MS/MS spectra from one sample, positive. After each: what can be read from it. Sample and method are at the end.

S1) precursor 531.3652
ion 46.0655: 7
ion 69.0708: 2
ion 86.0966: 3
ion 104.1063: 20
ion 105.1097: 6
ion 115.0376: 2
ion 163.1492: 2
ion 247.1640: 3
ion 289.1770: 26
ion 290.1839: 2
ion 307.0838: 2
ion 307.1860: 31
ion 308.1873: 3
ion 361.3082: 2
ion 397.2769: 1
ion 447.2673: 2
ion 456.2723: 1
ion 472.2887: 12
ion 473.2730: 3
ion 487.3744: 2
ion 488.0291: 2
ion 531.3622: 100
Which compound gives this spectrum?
Small ions: 104.1063 C5H14NO+, 86.0966 C5H12N+, 46.0655 C2H8N+. Often a marker: 104.1063 (choline); isomers are possible. Formula: undetermined. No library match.

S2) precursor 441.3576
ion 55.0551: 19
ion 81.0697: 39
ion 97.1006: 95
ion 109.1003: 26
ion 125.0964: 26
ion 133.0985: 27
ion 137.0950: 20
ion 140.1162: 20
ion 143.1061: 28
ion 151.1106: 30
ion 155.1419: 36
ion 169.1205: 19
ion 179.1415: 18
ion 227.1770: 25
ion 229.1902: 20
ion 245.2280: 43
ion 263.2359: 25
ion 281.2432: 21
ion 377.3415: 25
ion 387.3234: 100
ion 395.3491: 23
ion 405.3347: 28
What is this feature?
Ion formula probably C26H49O5+. Estimated probability 0.78.
Annotated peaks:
- 81.0697 C6H9+
- 97.1006 C7H13+
- 109.1003 C8H13+
- 125.0964 C8H13O+
- 137.0950 C9H13O+
- 143.1061 C8H15O2+
- 151.1106 C10H15O+
- 155.1419 C10H19O+
- 263.2359 C18H31O+ (loss of C8H18O4)
- 377.3415 C25H45O2+ (loss of CH2O2 + H2O)
- 387.3234 C26H43O2+ (loss of 3 H2O)
- 405.3347 C26H45O3+ (loss of 2 H2O)

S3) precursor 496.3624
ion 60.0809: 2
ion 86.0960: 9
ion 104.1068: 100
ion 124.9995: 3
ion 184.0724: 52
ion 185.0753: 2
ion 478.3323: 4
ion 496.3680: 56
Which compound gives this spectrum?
Small ions: 104.1068 C5H14NO+, 86.0960 C5H12N+. Often a marker: 104.1068 (choline); isomers are possible. Formula: undetermined. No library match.

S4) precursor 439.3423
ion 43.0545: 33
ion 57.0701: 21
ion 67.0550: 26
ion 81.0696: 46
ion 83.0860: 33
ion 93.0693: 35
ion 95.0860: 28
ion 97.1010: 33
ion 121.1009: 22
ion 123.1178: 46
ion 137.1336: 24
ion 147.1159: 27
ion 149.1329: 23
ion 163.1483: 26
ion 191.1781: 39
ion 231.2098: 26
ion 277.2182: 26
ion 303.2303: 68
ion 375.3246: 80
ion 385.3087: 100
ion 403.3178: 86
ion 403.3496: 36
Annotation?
Ion formula probably C26H47O5+. Estimated probability 0.56.
Annotated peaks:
- 43.0545 C3H7+
- 57.0701 C4H9+
- 67.0550 C5H7+
- 81.0696 C6H9+
- 83.0860 C6H11+
- 93.0693 C7H9+
- 95.0860 C7H11+
- 97.1010 C7H13+
- 121.1009 C9H13+
- 147.1159 C11H15+
- 149.1329 C11H17+
- 163.1483 C12H19+
- 191.1781 C14H23+
- 231.2098 C17H27+
- 375.3246 C25H43O2+ (loss of CH2O2 + H2O)
- 385.3087 C26H41O2+ (loss of 3 H2O)

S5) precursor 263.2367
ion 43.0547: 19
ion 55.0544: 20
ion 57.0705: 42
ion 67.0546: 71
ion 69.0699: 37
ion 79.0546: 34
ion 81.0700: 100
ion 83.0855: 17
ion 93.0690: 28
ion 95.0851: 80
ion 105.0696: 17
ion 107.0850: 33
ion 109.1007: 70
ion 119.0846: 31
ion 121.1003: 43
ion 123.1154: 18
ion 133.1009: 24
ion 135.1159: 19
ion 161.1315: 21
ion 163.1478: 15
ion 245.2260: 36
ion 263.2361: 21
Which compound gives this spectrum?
The ion is C18H31O+. Likely class: Fatty Acyls. Estimated probability 1.00.
Annotated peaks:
- 43.0547 C3H7+
- 55.0544 C4H7+
- 57.0705 C4H9+
- 67.0546 C5H7+ (loss of C13H24O)
- 69.0699 C5H9+ (loss of C13H22O)
- 79.0546 C6H7+ (loss of C12H24O)
- 81.0700 C6H9+ (loss of C12H22O)
- 83.0855 C6H11+ (loss of C12H20O)
- 93.0690 C7H9+ (loss of C11H22O)
- 95.0851 C7H11+ (loss of C11H20O)
- 105.0696 C8H9+ (loss of C10H22O)
- 107.0850 C8H11+ (loss of C10H20O)
- 109.1007 C8H13+ (loss of C10H18O)
- 119.0846 C9H11+ (loss of C9H20O)
- 121.1003 C9H13+ (loss of C9H18O)
- 133.1009 C10H13+ (loss of C8H18O)
- 135.1159 C10H15+ (loss of C8H16O)
- 161.1315 C12H17+ (loss of C6H14O)
- 163.1478 C12H19+ (loss of C6H12O)
- 245.2260 C18H29+ (loss of H2O)
- 263.2361 C18H31O+ (precursor)

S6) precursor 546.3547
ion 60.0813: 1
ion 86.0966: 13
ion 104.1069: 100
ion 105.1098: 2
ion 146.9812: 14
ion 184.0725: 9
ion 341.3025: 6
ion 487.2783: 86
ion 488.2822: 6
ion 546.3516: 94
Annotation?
C26H54NNaO7P+; most likely C26H54NO7P as [M+Na]+. No structure assigned. Likely class: Glycerophospholipids. Estimated probability 0.98.
Annotated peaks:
- 86.0966 C5H12N+
- 104.1069 C5H14NO+
- 146.9812 C2H5NaO4P+
- 487.2783 C23H45NaO7P+ (loss of C3H9N)
- 546.3516 C26H54NNaO7P+ (precursor)

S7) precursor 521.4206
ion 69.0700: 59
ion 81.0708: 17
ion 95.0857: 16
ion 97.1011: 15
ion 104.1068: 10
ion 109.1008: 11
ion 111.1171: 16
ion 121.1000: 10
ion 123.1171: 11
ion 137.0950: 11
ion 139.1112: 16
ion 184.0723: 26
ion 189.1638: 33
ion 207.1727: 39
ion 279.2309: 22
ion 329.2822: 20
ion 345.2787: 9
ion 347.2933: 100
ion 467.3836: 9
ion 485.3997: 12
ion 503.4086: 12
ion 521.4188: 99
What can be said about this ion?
Ion formula probably C32H57O5+. Estimated probability 0.88.
Annotated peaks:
- 69.0700 C5H9+
- 95.0857 C7H11+
- 97.1011 C7H13+
- 109.1008 C8H13+
- 111.1171 C8H15+
- 121.1000 C9H13+
- 123.1171 C9H15+
- 137.0950 C9H13O+
- 139.1112 C9H15O+
- 184.0723 C9H12O4+•
- 189.1638 C14H21+
- 279.2309 C18H31O2+
- 329.2822 C23H37O+ (loss of C9H20O4)
- 345.2787 C23H37O2+ (loss of C9H20O3)
- 347.2933 C23H39O2+ (loss of C9H18O3)
- 485.3997 C32H53O3+ (loss of 2 H2O)
- 503.4086 C32H55O4+ (loss of H2O)
- 521.4188 C32H57O5+ (precursor)

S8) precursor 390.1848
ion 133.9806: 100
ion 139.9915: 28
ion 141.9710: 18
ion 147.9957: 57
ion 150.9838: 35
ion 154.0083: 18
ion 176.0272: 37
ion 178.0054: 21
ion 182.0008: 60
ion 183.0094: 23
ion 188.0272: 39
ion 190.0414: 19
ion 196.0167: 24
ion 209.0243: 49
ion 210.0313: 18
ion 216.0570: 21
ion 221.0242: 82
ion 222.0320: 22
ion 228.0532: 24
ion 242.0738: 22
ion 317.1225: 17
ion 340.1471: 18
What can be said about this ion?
Ranked ion formulas (unconfirmed): C20H28N3O3S+, score 0.48. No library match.

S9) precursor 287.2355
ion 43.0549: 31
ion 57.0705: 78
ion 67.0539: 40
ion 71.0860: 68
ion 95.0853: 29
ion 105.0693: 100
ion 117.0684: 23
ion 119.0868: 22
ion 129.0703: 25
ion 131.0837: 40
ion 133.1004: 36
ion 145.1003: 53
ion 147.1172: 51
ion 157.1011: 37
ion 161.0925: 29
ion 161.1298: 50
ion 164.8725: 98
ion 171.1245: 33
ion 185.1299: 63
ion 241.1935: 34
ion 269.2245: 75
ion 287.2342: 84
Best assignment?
Mass differences fit H2O to 269.2245, C2H6O to 241.1935. Small ions: 157.1011 C12H13+, 145.1003 C11H13+, 133.1004 C10H13+, 105.0693 C8H9+, 95.0853 C7H11+, 71.0860 C5H11+, 67.0539 C5H7+. Formula: undetermined. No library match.

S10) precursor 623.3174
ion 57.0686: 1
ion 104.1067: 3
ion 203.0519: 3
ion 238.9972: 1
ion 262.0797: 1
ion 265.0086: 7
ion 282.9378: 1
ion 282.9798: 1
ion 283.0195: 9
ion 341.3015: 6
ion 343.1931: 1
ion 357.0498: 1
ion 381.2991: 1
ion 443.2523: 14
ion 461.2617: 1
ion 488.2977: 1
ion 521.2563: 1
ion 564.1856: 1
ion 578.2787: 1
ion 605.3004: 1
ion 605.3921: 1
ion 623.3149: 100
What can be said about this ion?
Probably LPI 18:0, C27H53O12P, as [M+Na]+. Estimated probability 0.70.
Annotated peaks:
- 203.0519 C6H12NaO6+
- 265.0086 C6H11NaO8P+
- 381.2991 C23H41O4+
- 443.2523 C21H41NaO6P+ (loss of C6H12O6)
- 461.2617 C21H43NaO7P+ (loss of C6H10O5)
- 623.3149 C27H53NaO12P+ (precursor)

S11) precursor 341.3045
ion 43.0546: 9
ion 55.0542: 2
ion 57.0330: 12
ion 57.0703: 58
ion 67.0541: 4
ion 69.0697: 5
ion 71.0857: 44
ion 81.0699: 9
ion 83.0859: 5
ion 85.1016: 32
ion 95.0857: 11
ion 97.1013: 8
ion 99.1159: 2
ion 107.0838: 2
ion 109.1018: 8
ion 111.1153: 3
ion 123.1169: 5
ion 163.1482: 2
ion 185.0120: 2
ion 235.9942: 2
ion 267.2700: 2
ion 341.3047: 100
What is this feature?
Probably MG 18:0, C21H42O4, as [M+H-H2O]+. Estimated probability 0.80.
Annotated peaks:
- 43.0546 C3H7+
- 57.0330 C3H5O+
- 57.0703 C4H9+
- 67.0541 C5H7+
- 69.0697 C5H9+
- 71.0857 C5H11+
- 81.0699 C6H9+
- 83.0859 C6H11+
- 85.1016 C6H13+
- 95.0857 C7H11+
- 97.1013 C7H13+
- 109.1018 C8H13+
- 123.1169 C9H15+
- 341.3047 C21H41O3+ (precursor)

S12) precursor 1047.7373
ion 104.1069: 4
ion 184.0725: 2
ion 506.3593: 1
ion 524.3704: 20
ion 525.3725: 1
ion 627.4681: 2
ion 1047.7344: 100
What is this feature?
The ion is C52H109N2O14P2+.

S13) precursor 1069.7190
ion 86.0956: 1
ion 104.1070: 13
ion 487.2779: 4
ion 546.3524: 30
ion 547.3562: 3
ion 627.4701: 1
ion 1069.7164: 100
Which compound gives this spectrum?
The ion is C52H108N2NaO14P2+.

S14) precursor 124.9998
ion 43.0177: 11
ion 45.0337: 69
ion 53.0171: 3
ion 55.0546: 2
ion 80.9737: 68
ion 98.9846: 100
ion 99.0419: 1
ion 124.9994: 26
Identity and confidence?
C2H6O4P+; most likely C2H5O4P as [M+H]+. No structure assigned. Estimated probability 0.74.
Possible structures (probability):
- 39% O=P1(O)OCCO1 as [M+H]+
- 8% 2-Hydroxyethyl phosphate, O=P(O)(O)OCCO as [M+H-H2O]+
- 53% something else
Annotated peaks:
- 43.0177 C2H3O+ (loss of H3O3P)
- 45.0337 C2H5O+ (loss of HPO3)
- 80.9737 H2O3P+ (loss of C2H4O)
- 98.9846 H4O4P+ (loss of C2H2)
- 124.9994 C2H6O4P+ (precursor)

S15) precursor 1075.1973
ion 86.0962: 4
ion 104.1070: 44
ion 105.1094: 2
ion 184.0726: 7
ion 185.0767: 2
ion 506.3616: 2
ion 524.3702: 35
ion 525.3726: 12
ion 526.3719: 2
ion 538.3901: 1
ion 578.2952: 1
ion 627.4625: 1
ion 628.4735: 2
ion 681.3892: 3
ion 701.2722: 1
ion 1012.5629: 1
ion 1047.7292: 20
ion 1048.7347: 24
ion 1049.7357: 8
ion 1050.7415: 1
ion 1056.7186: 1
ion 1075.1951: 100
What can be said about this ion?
Small ions: 104.1070 C5H14NO+, 86.0962 C5H12N+. Often a marker: 104.1070 (choline); isomers are possible. Formula: undetermined. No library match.

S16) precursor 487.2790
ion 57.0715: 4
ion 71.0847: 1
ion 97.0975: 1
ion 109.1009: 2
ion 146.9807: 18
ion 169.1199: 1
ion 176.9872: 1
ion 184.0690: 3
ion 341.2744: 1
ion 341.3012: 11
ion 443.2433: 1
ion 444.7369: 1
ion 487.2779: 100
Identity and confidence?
Small ions: 109.1009 C8H13+, 71.0847 C5H11+. Formula: undetermined. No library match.

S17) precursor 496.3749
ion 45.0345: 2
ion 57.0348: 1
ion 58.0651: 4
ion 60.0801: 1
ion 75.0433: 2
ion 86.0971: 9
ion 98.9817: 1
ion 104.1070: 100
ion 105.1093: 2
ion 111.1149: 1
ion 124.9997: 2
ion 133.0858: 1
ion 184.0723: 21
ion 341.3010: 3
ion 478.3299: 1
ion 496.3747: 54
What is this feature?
Probably LPC O-17:0, C25H54NO6P, as [M+H]+. Estimated probability 0.80.
Annotated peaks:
- 58.0651 C3H8N+
- 86.0971 C5H12N+
- 104.1070 C5H14NO+
- 184.0723 C5H15NO4P+
- 496.3747 C25H55NO6P+ (precursor)

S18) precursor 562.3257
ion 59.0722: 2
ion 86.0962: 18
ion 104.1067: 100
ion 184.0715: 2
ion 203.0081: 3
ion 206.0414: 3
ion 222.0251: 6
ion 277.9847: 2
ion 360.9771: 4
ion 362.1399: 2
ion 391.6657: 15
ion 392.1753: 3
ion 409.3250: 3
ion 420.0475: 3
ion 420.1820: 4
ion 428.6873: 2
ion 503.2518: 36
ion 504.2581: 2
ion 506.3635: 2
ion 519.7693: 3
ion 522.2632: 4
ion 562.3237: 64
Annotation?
Mass differences fit C3H9N to 503.2518. Small ions: 104.1067 C5H14NO+, 86.0962 C5H12N+. Often a marker: 104.1067 (choline); isomers are possible. Formula: undetermined. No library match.

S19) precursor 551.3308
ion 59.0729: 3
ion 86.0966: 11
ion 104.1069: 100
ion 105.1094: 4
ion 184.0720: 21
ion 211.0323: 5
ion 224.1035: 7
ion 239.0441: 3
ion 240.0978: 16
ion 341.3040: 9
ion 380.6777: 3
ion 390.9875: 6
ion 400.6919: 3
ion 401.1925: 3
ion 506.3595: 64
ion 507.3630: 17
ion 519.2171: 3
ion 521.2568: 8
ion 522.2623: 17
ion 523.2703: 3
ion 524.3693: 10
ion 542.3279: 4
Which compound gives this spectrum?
Small ions: 104.1069 C5H14NO+, 86.0966 C5H12N+. Often a marker: 104.1069 (choline); isomers are possible. Formula: undetermined. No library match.

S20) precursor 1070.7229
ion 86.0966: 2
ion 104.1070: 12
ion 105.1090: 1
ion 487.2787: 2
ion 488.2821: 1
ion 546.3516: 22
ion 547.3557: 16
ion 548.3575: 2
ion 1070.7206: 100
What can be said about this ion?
Small ions: 104.1070 C5H14NO+, 86.0966 C5H12N+. Often a marker: 104.1070 (choline); isomers are possible. Formula: undetermined. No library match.

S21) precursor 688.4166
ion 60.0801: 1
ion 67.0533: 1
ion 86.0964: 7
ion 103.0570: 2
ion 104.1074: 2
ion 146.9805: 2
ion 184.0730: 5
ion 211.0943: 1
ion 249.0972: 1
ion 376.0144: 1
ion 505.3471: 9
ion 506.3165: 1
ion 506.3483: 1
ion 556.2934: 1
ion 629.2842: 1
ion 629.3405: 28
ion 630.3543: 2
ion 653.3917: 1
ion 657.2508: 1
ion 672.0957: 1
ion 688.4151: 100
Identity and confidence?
Tentatively the lipid PC 25:1;O2 (C33H64NO10P, [M+Na]+). Estimated probability 0.62.
Annotated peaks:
- 86.0964 C5H12N+
- 104.1074 C5H14NO+
- 146.9805 C2H5NaO4P+
- 505.3471 C28H50NaO6+ (loss of C5H14NO4P)
- 629.3405 C30H55NaO10P+ (loss of C3H9N)
- 688.4151 C33H64NNaO10P+ (precursor)

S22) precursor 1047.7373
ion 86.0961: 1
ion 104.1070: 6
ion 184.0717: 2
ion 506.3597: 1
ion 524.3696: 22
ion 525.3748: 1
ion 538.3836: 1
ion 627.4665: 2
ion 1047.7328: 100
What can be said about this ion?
The ion is C52H109N2O14P2+.

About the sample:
Source: Homo sapiens
Mass spectrometer: 6545 Q-TOF LC/MS
Dataset: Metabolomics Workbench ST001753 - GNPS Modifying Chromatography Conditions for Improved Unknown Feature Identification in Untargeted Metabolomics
